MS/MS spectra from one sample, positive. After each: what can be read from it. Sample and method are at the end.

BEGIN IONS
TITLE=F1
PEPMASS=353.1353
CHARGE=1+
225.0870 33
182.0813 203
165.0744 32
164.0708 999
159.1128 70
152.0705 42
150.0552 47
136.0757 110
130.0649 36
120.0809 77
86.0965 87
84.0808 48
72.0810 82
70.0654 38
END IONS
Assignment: Fragments with one fitting formula: 159.1128 C7H15N2O2+, 136.0757 C8H10NO+, 120.0809 C8H10N+, 86.0965 C5H12N+, 72.0810 C4H10N+. Ranked ion formulas (unconfirmed): C16H21N2O7+ (score 0.23, explains 93%); C17H17N6O3+ (score 0.13, explains 93%). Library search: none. RT = 2.5 min

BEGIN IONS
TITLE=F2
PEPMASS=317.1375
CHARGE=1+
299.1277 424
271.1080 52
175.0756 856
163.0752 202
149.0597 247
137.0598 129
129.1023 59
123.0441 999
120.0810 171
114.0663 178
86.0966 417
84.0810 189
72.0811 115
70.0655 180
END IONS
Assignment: Losses from the precursor: H2O to 299.1277. Ranked ion formulas (unconfirmed): C12H22N4O4P+ (score 0.87, explains 95%). Top candidate: [M+H]+ of C12H21N4O4P. Assuming C12H22N4O4P+: fragment formulas: 299.1277 C12H20N4O3P+, 129.1023 C6H13N2O+, 120.0810 C8H10N+, 114.0663 C4H8N3O+, 86.0966 C5H12N+, 84.0810 C5H10N+, 72.0811 C4H10N+, 70.0655 C4H8N+. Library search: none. RT = 2.5 min

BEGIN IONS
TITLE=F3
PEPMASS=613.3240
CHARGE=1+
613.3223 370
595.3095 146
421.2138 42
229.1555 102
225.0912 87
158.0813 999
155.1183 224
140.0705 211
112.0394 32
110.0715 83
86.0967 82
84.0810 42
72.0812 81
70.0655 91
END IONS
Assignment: Tentative composition C30H50N2O9P+. Another ion of the same compound would help confirm this. RT = 2.5 min.
Fragment ions: 70.0655 = C4H8N+; 72.0812 = C4H10N+; 84.0810 = C5H10N+; 86.0967 = C5H12N+; 140.0705 = C7H10NO2+; 155.1183 = C8H15N2O+; 158.0813 = C7H12NO3+; 225.0912 = C15H13O2+; 229.1555 = C11H21N2O3+; 421.2138 = C23H34O5P+ (C7H16N2O4 lost); 613.3223 = precursor

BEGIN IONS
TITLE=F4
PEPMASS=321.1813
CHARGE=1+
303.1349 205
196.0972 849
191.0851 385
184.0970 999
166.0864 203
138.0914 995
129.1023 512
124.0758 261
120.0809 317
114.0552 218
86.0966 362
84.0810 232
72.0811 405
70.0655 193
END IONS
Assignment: Ranked ion formulas (unconfirmed): C17H25N2O4+ (score 0.61, explains 91%). Assuming C17H25N2O4+: main product ions: 196.0972 C10H14NO3+, 191.0851 C15H11+, 184.0970 C9H14NO3+, 166.0864 C9H12NO2+, 138.0914 C8H12NO+, 129.1023 C6H13N2O+, 124.0758 C7H10NO+, 120.0809 C8H10N+, 114.0552 C5H8NO2+, 86.0966 C5H12N+, 84.0810 C5H10N+, 72.0811 C4H10N+, 70.0655 C4H8N+. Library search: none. RT = 2.5 min

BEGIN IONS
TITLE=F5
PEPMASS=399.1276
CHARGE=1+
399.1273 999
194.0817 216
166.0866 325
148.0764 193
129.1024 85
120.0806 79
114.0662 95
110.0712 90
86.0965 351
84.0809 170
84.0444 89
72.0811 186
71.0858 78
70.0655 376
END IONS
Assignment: Likely Riboflavin, Cc1cc2nc3c(=O)[nH]c(=O)nc-3n(CC(O)C(O)C(O)CO)c2cc1C (C17H20N4O6, [M+Na]+). A better scan would help confirm this. RT = 2.5 min.
Fragment ions: 70.0655 = C4H8N+; 71.0858 = C5H11+; 72.0811 = C4H10N+; 84.0444 = C4H6NO+; 84.0809 = C5H10N+; 86.0965 = C5H12N+; 110.0712 = C5H8N3+; 114.0662 = C4H8N3O+; 120.0806 = C8H10N+; 129.1024 = C6H13N2O+; 148.0764 = C9H10NO+; 166.0866 = C9H12NO2+; 194.0817 = C10H12NO3+; 399.1273 = precursor
Chance of each structure for C17H20N4O6 [M+Na]+: Riboflavin, Cc1cc2nc3c(=O)[nH]c(=O)nc-3n(CC(O)C(O)C(O)CO)c2cc1C: 77%; none of these: 23%

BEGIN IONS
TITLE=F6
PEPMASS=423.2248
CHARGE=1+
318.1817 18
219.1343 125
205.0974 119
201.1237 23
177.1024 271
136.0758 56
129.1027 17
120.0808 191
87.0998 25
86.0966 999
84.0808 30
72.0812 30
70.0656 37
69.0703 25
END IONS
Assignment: Ion C20H31N4O6+, likely [M+H]+ of C20H30N4O6; structure open. RT = 2.5 min.
Fragment ions: 86.0966 = C5H12N+; 120.0808 = C8H10N+; 136.0758 = C8H10NO+; 177.1024 = C10H13N2O+; 205.0974 = C11H13N2O2+; 219.1343 = C9H19N2O4+

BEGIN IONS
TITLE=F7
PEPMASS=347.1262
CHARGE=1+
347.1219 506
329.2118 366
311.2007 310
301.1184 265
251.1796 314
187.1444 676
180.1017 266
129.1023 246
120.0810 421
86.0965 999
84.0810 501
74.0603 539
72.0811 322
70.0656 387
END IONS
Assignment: Fragments with one fitting formula: 129.1023 C6H13N2O+, 120.0810 C8H10N+, 86.0965 C5H12N+, 84.0810 C5H10N+, 74.0603 C3H8NO+, 72.0811 C4H10N+, 70.0656 C4H8N+. Possible markers: 120.0810 (phenylalanine immonium), 86.0965 (leucine or isoleucine immonium), 84.0810 (lysine or pipecolate immonium). Ranked ion formulas (unconfirmed): C14H23N2O6S+ (score 0.09, explains 69%). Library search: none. RT = 2.5 min

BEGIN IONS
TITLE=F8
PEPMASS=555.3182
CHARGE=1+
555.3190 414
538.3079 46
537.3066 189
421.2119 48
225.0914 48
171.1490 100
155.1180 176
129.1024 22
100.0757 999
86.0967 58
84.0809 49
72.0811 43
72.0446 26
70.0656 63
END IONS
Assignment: Ion C30H43N4O6+, likely [M+H]+ of C30H42N4O6; structure open. A better scan would help confirm this. RT = 2.4 min.
Fragment ions: 70.0656 = C4H8N+; 72.0811 = C4H10N+; 84.0809 = C5H10N+; 86.0967 = C5H12N+; 100.0757 = C5H10NO+; 155.1180 = C8H15N2O+; 171.1490 = C9H19N2O+; 225.0914 = C15H13O2+; 421.2119 = C25H29N2O4+ (C5H14N2O2 lost); 537.3066 = C30H41N4O5+ (H2O lost); 555.3190 = precursor
